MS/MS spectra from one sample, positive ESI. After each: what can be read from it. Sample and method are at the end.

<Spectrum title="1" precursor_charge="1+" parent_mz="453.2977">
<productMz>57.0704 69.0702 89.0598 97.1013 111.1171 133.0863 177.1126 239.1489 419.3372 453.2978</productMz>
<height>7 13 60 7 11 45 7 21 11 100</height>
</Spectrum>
Low-mass fragments fit 133.0863 C6H13O3+, 111.1171 C8H15+, 97.1013 C7H13+, 89.0598 C4H9O2+, 69.0702 C5H9+, 57.0704 C4H9+. Commonly read as 133.0863 (polyethylene glycol unit), 89.0598 (polyethylene glycol unit), though other structures fit. Formula candidates: C22H46O7P+ (82% of fragment height). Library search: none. Retention 277 s.

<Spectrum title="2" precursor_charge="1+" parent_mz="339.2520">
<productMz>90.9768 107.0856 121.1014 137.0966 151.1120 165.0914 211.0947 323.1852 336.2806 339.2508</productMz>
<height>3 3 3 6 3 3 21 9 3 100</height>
<ion>"" "C8H11+" "C9H13+" "C9H13O+" "C10H15O+" "" "C9H16NaO4+" "" "" "C18H36NaO4+ (precursor)"</ion>
</Spectrum>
Ion formula probably C18H36NaO4+. A better scan would help confirm this. (p = 0.72). Retention 278 s.
Candidates for C18H36O4 [M+Na]+, with the chance of each: 9,10-Dihydroxystearic acid, CCCCCCCCC(O)C(O)CCCCCCCC(=O)O (0.33); not listed (0.67)

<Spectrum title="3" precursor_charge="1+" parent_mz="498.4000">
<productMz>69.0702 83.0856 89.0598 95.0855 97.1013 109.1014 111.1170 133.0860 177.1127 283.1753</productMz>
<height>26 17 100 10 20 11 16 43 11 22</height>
<ion>"C5H9+" "C6H11+" "C4H9O2+" "C7H11+" "C7H13+" "C8H13+" "C8H15+" "C6H13O3+" "C8H17O4+" "C12H27O7+"</ion>
</Spectrum>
Tentatively CCCCCCCCCCCOCCOCCOCCOCCOCCOCCOCCO or a related isomer (C25H52O8, [M+NH4]+). (p = 0.51). Retention 278 s.
Candidates for C25H52O8 [M+NH4]+, with the chance of each: CCCCCCCCCCCC(O)COCCOCCOCCOCCOCCOCCO (in silico) (0.10); CCCCCCCCCCCOCCOCCOCCOCCOCCOCCOCCO (0.04); not listed (0.86)

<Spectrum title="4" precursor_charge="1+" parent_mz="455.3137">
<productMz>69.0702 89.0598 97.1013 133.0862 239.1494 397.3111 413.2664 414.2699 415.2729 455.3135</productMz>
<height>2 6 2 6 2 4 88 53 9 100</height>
<ion>"" "" "" "" "" "C27H41O2+ loss of H3NaO2" "C24H38NaO4+ loss of C3H6" "" "" "C27H44NaO4+ (precursor)"</ion>
</Spectrum>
Ion formula probably C27H44NaO4+. (p = 0.58). Retention 281 s.
Candidates for C27H44O4 [M+Na]+, with the chance of each: 1-O-hexadecyl 2-O-propan-2-yl benzene-1,2-dicarboxylate, CCCCCCCCCCCCCCCCOC(=O)c1ccccc1C(=O)OC(C)C (0.29); not listed (0.71)

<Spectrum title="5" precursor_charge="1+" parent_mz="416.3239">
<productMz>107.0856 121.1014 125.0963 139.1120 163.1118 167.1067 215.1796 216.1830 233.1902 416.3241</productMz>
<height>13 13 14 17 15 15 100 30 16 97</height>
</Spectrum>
Low-mass fragments fit 163.1118 C11H15O+, 139.1120 C9H15O+, 125.0963 C8H13O+, 121.1014 C9H13+, 107.0856 C8H11+. No formula scored well. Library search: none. Retention 282 s.

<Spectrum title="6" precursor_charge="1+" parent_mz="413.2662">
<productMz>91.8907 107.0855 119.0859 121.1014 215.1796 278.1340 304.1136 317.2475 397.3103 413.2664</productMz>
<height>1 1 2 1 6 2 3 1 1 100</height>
<ion>"" "C8H11+" "C9H11+" "C9H13+" "C16H23+" "" "" "C21H33O2+ loss of C3H5NaO2" "" "C24H38NaO4+ (precursor)"</ion>
</Spectrum>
Ion formula probably C24H38NaO4+. (p = 0.87). Retention 282 s.
Candidates for C24H38O4 [M+Na]+, with the chance of each: 3a,7k-chenodeoxy-cholic-acid, CC(CCC(=O)O)C1CCC2C3C(=O)CC4CC(O)CCC4(C)C3CCC12C (0.25); Apocholic acid, CC(CCC(=O)O)C1CCC2=C3CCC4CC(O)CCC4(C)C3CC(O)C21C (0.09); not listed (0.66)

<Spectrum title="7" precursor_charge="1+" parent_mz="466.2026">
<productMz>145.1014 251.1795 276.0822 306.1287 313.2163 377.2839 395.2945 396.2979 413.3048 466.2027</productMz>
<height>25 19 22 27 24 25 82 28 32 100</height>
<ion>"C11H13+" "C19H23+" "C18H11FNO+" "C20H17FNO+" "" "" "" "" "" "C27H29FNO5+ (precursor)"</ion>
</Spectrum>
Ion C27H29FNO5+, likely [M+H]+ of C27H28FNO5; structure open. A better scan would help confirm this. (p = 0.88). Retention 284 s.
Candidates, with the chance of each: CC(C)c1c(C(=O)O)c(-c2ccccc2)c(-c2ccc(F)cc2)n1CCC1CC(O)CC(=O)O1 as [M+H]+ (0.07); CC(C)n1c(CCC2CC(O)CC(=O)O2)c(-c2ccc(F)cc2)c(-c2ccccc2)c1C(=O)O as [M+H]+ (0.06); CC(C)c1c2c(c(-c3ccc(F)cc3)n1CCC(O)CC(O)CC(=O)O)-c1ccccc1C2=O as [M+H]+ (in silico) (0.06); CC(C)c1c(C(=O)O)c(-c2ccccc2)c(-c2ccc(F)cc2)n1CCC(O)CC(O)CC(=O)O as [M+H-H2O]+ (0.03); not listed (0.78)

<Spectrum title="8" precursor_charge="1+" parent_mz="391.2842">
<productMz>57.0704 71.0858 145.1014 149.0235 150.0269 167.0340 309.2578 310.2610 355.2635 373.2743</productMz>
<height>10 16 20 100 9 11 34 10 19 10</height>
<ion>"C4H9+" "C5H11+" "C11H13+" "C8H5O3+" "" "C8H7O4+" "C23H33+ loss of CH6O4" "" "C24H35O2+ loss of 2 H2O" "C24H37O3+ loss of H2O"</ion>
</Spectrum>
[M+H]+ of C24H38O4; probably 12-Ketolithocholic acid, CC(CCC(=O)O)C1CCC2C3CCC4CC(O)CCC4(C)C3CC(=O)C12C or a near isomer. Likely class: Steroids and steroid derivatives. (p = 0.75). Retention 287 s.
Candidates for C24H38O4 [M+H]+, with the chance of each: 12-Ketolithocholic acid, CC(CCC(=O)O)C1CCC2C3CCC4CC(O)CCC4(C)C3CC(=O)C12C (0.28); 3beta-Hydroxy-11-oxo-5beta-cholan-24-oic Acid, CC(CCC(=O)O)C1CCC2C3CCC4CC(O)CCC4(C)C3C(=O)CC12C (0.12); 3alpha,7beta-Dihydroxy-5beta-chol-22-en-24-oic Acid, CC(C=CC(=O)O)C1CCC2C3C(O)CC4CC(O)CCC4(C)C3CCC12C (0.06); 7beta-Hydroxy-12-oxo-5beta-cholan-24-oic Acid, CC(CCC(=O)O)C1CCC2C3C(O)CC4CCCCC4(C)C3CC(=O)C12C (0.05); not listed (0.49)

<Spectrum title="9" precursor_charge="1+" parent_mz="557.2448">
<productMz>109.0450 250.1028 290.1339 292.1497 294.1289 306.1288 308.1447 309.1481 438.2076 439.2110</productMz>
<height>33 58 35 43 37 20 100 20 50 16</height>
<ion>"C7H6F+" "C17H13FN+" "C20H17FN+" "C20H19FN+" "" "" "" "" "" ""</ion>
</Spectrum>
Ion C33H34FN2O5+, likely [M+H]+ of C33H33FN2O5; structure open. (p = 0.94). Retention 288 s.
Candidates for C33H33FN2O5 [M+H]+, with the chance of each: CC(C)c1c(OC(=O)Nc2ccccc2)c(-c2ccccc2)c(-c2ccc(F)cc2)n1CCC1CC(O)CC(=O)O1 (0.17); CC(C)c1c(C(=O)Nc2ccccc2)c(-c2ccccc2)c(-c2ccc(F)cc2)n1CCC(O)CC(=O)CC(=O)O (0.07); not listed (0.76)

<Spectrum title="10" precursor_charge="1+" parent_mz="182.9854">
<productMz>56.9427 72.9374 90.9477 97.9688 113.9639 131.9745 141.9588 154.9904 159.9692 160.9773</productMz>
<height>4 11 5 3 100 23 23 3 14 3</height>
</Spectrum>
Reads as inorganic or metal-containing ion. (p = 0.80). Retention 289 s.

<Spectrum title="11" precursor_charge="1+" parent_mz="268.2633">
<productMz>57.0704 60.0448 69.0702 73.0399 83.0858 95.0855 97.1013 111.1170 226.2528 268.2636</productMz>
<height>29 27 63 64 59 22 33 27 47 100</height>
<ion>"C4H9+" "C2H6NO+" "C5H9+" "" "C6H11+" "C7H11+" "C7H13+" "C8H15+" "C15H32N+ loss of C2H2O" "C17H34NO+ (precursor)"</ion>
</Spectrum>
Ion formula C17H34NO+; adduct and structure open. A better scan would help confirm this. (p = 0.97). Retention 290 s.
Candidates for C17H33NO [M+H]+, with the chance of each: N-[(E)-pentadec-2-enyl]acetamide, CCCCCCCCCCCCC=CCNC(C)=O (0.11); not listed (0.89)

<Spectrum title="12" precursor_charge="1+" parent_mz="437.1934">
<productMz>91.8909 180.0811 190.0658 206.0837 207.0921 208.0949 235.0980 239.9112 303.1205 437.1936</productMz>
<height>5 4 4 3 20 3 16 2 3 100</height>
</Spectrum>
Ion formula probably C24H30NaO6+. A better scan would help confirm this. Retention 290 s.

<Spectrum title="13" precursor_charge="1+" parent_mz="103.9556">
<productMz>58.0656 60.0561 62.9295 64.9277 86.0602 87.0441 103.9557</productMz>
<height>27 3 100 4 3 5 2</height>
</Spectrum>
No formula scored well. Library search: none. Retention 291 s.

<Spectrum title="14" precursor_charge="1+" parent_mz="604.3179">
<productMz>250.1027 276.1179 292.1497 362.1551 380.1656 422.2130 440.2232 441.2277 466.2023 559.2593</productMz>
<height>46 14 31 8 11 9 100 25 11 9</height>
<ion>"C17H13FN+" "C19H15FN+" "C20H19FN+" "C23H21FNO2+" "" "" "" "" "C27H29FNO5+" "C33H36FN2O5+ loss of C2H7N"</ion>
</Spectrum>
Ion C35H43FN3O5+, likely [M+NH4]+ of C35H39FN2O5; structure open. Likely class: Pyrroles. (p = 0.90). Retention 292 s.
Candidates for C35H39FN2O5 [M+NH4]+, with the chance of each: CCOC(=O)CC(O)CC(O)CCn1c(-c2ccc(F)cc2)c(-c2ccccc2)c(C(=O)Nc2ccccc2)c1C(C)C (0.13); not listed (0.87)

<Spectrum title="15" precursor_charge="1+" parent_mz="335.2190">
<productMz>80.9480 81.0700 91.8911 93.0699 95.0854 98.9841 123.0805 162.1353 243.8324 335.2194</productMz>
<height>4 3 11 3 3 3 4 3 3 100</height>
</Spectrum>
Ion formula C18H32NaO4+; adduct and structure open. A better scan would help confirm this. Retention 292 s.

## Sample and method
Sample origin: Homo sapiens
Mass spectrometer: Q Exactive
Study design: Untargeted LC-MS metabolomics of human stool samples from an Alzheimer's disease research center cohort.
Sample metadata: material: stool
Project: U19 Stanford ADRC Samples
Keywords: metabolomics, stool samples
